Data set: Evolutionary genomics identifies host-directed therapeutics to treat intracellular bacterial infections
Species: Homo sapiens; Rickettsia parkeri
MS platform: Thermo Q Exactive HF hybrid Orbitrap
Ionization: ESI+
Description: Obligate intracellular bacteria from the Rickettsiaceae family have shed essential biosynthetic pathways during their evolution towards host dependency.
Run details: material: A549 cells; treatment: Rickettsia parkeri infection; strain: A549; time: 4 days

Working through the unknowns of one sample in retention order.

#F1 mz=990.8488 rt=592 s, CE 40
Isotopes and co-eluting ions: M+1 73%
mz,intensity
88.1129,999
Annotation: Tentative composition C64H112NO6+. Confidence 0.83.

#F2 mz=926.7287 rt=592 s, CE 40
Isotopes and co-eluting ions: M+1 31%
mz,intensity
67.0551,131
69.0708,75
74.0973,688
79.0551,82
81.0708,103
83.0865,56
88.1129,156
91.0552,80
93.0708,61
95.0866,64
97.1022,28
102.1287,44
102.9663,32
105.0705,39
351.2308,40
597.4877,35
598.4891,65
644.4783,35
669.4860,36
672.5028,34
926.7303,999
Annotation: Ion formula C59H98NaO6+; adduct and structure open. What was isolated is the M+1 isotope of that ion.

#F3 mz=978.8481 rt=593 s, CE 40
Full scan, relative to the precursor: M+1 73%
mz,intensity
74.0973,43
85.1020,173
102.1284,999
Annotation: Tentative composition C63H112NO6+. Confidence 0.84.

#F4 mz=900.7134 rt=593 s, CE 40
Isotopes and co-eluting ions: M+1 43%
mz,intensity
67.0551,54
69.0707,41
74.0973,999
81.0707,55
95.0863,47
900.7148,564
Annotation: Ion formula C57H96NaO6+; adduct and structure open. What was isolated is the M+1 isotope of that ion.

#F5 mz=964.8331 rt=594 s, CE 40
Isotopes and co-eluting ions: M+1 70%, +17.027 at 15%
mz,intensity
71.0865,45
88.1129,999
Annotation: Tentative composition C62H110NO6+. Likely class: Glycerolipids. Confidence 0.90.

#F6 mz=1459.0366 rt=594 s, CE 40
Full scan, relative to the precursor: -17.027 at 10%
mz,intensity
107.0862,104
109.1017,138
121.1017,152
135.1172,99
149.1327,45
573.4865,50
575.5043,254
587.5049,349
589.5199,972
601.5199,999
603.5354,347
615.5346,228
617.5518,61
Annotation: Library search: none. Formula: undetermined. Low-mass fragments fit 121.1017 C9H13+, 109.1017 C8H13+, 107.0862 C8H11+.

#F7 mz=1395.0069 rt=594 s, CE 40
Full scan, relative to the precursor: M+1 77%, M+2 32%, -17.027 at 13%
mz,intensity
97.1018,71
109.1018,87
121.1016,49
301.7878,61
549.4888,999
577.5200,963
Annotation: Tentative composition C75H146NO17P2+. Much of the strong signal is not assigned to this ion.

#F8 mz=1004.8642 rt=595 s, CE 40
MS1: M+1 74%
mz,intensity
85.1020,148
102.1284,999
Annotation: Tentative composition C65H114NO6+. Likely class: Glycerolipids. Confidence 0.80.

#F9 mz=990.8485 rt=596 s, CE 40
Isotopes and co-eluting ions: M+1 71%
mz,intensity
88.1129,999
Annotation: Tentative composition C64H112NO6+. Confidence 0.83.

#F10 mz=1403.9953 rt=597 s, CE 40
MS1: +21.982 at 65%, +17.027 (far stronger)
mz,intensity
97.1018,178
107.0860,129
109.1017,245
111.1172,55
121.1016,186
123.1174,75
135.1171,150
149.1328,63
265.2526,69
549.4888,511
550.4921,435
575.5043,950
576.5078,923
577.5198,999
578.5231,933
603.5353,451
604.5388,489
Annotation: Main product ions: 135.1171 C10H15+, 121.1016 C9H13+, 109.1017 C8H13+, 97.1018 C7H13+. Ion formula C77H145O17P2+; adduct and structure open. Much of the strong signal is not assigned to this ion.

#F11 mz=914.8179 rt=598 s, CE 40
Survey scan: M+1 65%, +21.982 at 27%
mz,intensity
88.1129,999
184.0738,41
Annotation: Tentative composition C58H108NO6+. Confidence 0.79.

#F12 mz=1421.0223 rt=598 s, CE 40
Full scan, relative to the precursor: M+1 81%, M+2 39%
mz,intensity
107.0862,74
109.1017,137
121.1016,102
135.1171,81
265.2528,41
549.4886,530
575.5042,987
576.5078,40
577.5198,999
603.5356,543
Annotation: Ion formula C77H148NO17P2+; adduct and structure open. Much of the strong signal is not assigned to this ion.

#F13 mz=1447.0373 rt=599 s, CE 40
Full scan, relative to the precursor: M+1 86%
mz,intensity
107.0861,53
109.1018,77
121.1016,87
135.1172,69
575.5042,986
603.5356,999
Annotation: Assigned ions: 135.1172 C10H15+, 121.1016 C9H13+, 109.1018 C8H13+, 107.0861 C8H11+. Ion formula C79H150NO17P2+; adduct and structure open. Much of the strong signal is not assigned to this ion.

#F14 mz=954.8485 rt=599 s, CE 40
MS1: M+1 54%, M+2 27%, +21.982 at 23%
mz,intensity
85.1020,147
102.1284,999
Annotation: Tentative composition C61H112NO6+. Confidence 0.77.

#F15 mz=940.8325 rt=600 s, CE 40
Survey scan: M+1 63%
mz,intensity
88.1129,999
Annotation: Tentative composition C60H110NO6+. Likely class: Glycerolipids. Confidence 0.85.
